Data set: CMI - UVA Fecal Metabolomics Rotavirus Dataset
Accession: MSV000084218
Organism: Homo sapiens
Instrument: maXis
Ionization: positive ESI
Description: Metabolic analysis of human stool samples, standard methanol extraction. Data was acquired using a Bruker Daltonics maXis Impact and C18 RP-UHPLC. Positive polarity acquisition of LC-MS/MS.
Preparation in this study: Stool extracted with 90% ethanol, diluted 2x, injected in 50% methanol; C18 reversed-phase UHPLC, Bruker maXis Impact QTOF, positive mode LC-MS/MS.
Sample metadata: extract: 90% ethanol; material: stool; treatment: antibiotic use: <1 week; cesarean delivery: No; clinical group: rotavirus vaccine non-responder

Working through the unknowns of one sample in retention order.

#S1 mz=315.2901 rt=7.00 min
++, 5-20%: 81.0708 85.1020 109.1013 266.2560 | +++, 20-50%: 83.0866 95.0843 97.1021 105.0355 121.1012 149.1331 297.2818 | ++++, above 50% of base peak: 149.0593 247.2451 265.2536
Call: Ion C19H39O3+, likely [M+H]+ of C19H38O3; structure open.

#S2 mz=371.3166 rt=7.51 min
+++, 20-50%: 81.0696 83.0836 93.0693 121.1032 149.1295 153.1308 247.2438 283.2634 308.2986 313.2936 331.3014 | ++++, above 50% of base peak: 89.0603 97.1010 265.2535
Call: Composition C22H43O4+; not identified further. Much of the strong signal is not assigned to this ion.

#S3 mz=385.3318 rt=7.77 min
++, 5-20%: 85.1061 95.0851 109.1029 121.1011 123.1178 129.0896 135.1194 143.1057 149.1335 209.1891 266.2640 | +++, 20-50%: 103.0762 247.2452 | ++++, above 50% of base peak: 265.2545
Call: Best ion formula, uncertain: C23H45O4+.
Annotated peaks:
265.2545 C18H33O+
149.1335 C11H17+
123.1178 C9H15+
121.1011 C9H13+
103.0762 C5H11O2+
95.0851 C7H11+

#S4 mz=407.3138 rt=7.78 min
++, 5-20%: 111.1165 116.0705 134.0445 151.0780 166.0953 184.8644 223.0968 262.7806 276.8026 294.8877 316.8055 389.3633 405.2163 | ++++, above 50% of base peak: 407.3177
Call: Small ions: 116.0705 C5H10NO2+, 111.1165 C8H15+.

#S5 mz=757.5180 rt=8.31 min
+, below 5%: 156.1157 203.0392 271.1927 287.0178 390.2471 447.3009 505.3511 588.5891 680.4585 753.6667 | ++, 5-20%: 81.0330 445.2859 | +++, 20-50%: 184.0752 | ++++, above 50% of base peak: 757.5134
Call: Not annotated.

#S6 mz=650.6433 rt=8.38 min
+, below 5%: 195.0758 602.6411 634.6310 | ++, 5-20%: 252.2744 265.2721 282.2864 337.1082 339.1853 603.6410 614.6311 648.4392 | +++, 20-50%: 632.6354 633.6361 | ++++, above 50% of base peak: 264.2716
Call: Composition C42H84NO3+; not identified further. A better scan would help confirm this. Much of the strong signal is not assigned to this ion.

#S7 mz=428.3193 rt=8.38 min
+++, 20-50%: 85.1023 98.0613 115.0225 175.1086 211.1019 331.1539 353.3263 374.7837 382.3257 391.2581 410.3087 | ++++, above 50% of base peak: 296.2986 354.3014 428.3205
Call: Losses from the precursor: H2O to 410.3087. Small ions: 85.1023 C6H13+.

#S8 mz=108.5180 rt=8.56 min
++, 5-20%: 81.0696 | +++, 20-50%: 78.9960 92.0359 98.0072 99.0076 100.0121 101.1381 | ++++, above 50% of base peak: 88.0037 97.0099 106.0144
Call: Not annotated.

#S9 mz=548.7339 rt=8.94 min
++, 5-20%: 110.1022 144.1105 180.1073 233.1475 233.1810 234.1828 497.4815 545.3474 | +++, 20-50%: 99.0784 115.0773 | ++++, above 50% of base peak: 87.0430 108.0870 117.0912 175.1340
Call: Unassigned.

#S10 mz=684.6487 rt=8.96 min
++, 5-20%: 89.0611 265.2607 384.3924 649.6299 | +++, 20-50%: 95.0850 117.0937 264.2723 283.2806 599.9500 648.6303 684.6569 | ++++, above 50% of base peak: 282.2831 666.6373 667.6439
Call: Best ion formula, uncertain: C42H86NO5+. A better scan would help confirm this. Much of the strong signal is not assigned to this ion.

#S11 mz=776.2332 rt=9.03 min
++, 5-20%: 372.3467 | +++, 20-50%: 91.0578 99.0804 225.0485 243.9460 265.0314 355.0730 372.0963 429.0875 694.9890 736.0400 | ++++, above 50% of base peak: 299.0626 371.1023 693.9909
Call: Likely siloxane background ion. A better scan would help confirm this.

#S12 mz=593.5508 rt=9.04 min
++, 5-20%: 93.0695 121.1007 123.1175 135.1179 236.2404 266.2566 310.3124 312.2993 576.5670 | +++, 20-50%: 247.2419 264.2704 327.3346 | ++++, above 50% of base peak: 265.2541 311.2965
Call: Composition C38H73O4+; not identified further. A better scan would help confirm this.
Annotated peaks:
311.2965 C20H39O2+
265.2541 C18H33O+
247.2419 C18H31+
135.1179 C10H15+
123.1175 C9H15+
121.1007 C9H13+
93.0695 C7H9+

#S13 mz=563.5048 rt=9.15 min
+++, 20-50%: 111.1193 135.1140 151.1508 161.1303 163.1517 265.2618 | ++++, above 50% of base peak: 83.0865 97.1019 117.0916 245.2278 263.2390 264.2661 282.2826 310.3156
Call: Best ion formula, uncertain: C36H67O4+. Much of the strong signal is not assigned to this ion.

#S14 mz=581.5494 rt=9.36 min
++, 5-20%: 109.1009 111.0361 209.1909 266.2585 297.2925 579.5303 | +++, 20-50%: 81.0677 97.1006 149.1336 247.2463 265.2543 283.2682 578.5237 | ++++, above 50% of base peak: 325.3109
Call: Best ion formula, uncertain: C37H73O4+. A better scan would help confirm this.

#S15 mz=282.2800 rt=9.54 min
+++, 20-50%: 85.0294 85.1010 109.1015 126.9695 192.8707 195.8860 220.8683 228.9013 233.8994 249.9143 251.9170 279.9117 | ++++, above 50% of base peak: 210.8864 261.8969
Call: Best ion formula, uncertain: C18H36NO+. Much of the strong signal is not assigned to this ion.

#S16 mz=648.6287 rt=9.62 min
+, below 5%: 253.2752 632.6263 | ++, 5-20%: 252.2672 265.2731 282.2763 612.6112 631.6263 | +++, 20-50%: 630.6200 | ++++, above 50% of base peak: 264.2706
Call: Tentatively the lipid Cer 42:2;O2 (C42H81NO3, [M+H]+).
Annotated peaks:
630.6200 C42H80NO2+
612.6112 C42H78NO+
264.2706 C18H34N+

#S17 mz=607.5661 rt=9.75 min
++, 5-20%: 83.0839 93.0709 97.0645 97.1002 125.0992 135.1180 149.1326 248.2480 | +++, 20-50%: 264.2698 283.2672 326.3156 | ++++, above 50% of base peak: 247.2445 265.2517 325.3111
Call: Composition C39H75O4+; not identified further. A better scan would help confirm this.

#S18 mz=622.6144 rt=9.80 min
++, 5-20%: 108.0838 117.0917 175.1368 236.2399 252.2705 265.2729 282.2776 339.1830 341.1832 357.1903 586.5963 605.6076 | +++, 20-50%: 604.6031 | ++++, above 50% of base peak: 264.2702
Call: Ion C40H80NO3+, likely [M+H]+ of C40H79NO3; structure open.
Annotated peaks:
604.6031 C40H78NO2+
586.5963 C40H76NO+
264.2702 C18H34N+
252.2705 C17H34N+
117.0917 C6H13O2+

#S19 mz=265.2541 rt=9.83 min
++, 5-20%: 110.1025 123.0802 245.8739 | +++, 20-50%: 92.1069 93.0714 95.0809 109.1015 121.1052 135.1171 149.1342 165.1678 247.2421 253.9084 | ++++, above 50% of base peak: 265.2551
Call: Composition C18H33O+; not identified further. Possibly formed in the source. Much of the strong signal is not assigned to this ion.

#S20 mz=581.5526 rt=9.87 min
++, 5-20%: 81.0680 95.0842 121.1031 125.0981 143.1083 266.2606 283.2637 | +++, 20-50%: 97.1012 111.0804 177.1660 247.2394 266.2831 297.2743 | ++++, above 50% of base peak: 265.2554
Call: Best ion formula, uncertain: C37H73O4+. Much of the strong signal is not assigned to this ion.

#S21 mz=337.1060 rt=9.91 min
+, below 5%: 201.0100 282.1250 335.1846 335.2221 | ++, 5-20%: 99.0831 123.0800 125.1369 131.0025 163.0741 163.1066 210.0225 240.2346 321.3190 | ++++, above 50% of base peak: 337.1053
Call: Best ion formula, uncertain: C18H18NaO5+.

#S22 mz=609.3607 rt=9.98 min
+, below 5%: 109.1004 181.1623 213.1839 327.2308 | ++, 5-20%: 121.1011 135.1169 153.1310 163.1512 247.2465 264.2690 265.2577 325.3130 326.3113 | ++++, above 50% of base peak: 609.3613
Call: Small ions: 135.1169 C10H15+, 121.1011 C9H13+.
